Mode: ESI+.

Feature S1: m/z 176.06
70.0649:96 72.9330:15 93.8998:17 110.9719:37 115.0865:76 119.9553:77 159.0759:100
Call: Reads as inorganic or metal-containing ion. A better scan would help confirm this. tR 122 s.

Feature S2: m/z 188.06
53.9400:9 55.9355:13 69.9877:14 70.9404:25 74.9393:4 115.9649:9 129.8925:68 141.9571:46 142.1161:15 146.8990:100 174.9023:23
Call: Reads as inorganic or metal-containing ion. tR 122 s.

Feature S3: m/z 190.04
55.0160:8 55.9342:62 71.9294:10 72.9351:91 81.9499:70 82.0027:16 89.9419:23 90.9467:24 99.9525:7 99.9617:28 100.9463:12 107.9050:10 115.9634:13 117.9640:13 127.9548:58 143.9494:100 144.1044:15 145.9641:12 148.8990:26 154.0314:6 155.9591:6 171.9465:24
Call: Reads as inorganic or metal-containing ion. tR 122 s.

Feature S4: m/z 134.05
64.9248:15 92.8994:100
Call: Reads as inorganic or metal-containing ion. tR 122 s.

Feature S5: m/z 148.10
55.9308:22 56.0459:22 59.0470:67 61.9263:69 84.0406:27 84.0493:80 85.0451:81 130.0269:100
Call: Reads as inorganic or metal-containing ion. A better scan would help confirm this. tR 122 s.

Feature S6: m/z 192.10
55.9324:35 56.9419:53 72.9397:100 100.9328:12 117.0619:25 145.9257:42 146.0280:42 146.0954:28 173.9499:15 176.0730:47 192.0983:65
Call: Reads as inorganic or metal-containing ion. A better scan would help confirm this. tR 122 s.

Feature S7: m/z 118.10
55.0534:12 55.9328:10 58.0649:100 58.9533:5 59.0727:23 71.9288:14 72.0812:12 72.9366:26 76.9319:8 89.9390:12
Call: Not annotated. tR 122 s.

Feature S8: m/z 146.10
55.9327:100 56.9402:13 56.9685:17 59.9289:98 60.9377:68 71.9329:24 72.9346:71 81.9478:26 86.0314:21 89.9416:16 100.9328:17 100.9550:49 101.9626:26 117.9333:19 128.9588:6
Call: Reads as inorganic or metal-containing ion. tR 122 s.

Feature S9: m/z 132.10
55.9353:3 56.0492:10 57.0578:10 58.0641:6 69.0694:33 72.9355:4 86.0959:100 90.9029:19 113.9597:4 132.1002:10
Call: Not annotated. The spectrum may be mixed. tR 122 s.

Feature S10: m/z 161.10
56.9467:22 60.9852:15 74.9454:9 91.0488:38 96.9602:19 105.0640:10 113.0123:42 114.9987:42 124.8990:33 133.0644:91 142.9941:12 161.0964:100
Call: Reads as inorganic or metal-containing ion. A better scan would help confirm this. tR 123 s.

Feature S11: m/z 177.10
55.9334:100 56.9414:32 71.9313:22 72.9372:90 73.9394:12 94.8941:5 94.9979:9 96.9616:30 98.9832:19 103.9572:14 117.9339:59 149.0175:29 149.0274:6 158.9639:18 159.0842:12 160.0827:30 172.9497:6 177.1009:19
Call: Reads as inorganic or metal-containing ion. tR 123 s.

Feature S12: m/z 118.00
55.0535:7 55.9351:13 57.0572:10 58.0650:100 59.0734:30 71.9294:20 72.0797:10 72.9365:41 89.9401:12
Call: Reads as inorganic or metal-containing ion. tR 123 s.

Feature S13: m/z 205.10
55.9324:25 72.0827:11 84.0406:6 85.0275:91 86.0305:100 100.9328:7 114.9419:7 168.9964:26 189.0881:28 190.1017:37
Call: Reads as inorganic or metal-containing ion. A better scan would help confirm this. tR 123 s.

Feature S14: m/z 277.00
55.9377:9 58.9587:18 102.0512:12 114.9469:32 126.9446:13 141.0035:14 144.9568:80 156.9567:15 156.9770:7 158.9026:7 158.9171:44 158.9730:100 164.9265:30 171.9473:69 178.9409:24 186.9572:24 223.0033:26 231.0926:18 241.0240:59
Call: Reads as inorganic or metal-containing ion. A better scan would help confirm this. tR 123 s.

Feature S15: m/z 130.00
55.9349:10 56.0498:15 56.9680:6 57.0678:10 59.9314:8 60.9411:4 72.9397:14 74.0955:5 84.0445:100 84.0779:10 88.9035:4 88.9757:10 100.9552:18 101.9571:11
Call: Reads as inorganic or metal-containing ion. A better scan would help confirm this. tR 123 s.

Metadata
Organism: Mus musculus
MS platform: ABI Sciex 5600 TripleTOF
Treatment: untreated control
Material: serum
Genotype: wild type
Sample metadata: chromatography: Reversed phase; ACQUITY UPLC BEH C18 (100 x 2.1mm,1.7um)
Dataset: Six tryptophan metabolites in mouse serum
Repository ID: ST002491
